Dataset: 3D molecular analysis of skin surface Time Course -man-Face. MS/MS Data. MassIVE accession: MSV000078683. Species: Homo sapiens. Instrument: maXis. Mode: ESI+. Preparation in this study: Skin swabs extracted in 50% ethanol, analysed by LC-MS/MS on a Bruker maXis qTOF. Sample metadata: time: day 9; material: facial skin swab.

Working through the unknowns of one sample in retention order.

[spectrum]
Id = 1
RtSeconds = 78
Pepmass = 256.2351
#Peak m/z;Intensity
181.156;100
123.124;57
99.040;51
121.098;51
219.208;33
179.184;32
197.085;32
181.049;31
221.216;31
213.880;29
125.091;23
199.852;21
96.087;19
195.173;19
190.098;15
Tentative composition C16H31O2+. The selected precursor is its M+1 isotope peak.

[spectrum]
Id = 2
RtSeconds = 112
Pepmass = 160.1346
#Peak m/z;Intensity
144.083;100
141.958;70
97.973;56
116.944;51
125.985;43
Tentative composition C8H18NO2+. Some main peaks are unassigned, so the spectrum may be mixed.

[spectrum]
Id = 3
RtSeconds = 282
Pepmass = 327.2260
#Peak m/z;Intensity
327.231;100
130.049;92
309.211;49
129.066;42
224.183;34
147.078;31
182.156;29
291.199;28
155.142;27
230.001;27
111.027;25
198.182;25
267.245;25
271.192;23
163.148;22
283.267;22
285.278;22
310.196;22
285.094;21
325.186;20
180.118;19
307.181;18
Tentative composition C17H31N2O4+.

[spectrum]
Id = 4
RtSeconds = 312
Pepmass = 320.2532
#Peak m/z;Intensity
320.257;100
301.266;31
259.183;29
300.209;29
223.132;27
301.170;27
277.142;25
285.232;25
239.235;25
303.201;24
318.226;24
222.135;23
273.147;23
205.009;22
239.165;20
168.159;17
Tentative composition C18H35NNaO2+. This ion alone may not settle the call. Some main peaks are unassigned, so the spectrum may be mixed.

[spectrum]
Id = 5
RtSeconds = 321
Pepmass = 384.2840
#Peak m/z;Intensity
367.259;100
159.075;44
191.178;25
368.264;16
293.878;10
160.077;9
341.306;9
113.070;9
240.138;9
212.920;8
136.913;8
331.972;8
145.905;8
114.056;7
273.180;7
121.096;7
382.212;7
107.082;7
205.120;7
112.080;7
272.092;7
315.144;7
Tentative composition C20H38N3O4+. Estimated probability 0.80.
Peak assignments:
- m/z 367.259 C20H35N2O4+ loss of NH3
- m/z 273.180 C13H25N2O4+
- m/z 205.120 C8H17N2O4+
- m/z 191.178 C14H23+
- m/z 159.075 C6H11N2O3+
- m/z 121.096 C4H13N2O2+
- m/z 114.056 C5H8NO2+
- m/z 113.070 C5H9N2O+
- m/z 107.082 C3H11N2O2+

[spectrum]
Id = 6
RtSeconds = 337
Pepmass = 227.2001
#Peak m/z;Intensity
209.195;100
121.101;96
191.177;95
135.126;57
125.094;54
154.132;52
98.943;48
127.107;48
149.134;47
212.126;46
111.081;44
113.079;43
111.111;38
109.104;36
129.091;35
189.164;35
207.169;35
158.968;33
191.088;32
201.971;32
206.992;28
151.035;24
Tentative composition C14H27O2+. Some main peaks are unassigned, so the spectrum may be mixed.

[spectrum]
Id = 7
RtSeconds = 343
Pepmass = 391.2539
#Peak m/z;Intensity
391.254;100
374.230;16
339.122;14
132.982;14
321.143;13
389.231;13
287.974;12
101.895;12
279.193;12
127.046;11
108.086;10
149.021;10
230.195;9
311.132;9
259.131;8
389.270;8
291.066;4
Tentative composition C20H36N2NaO4+. This ion alone may not settle the call.
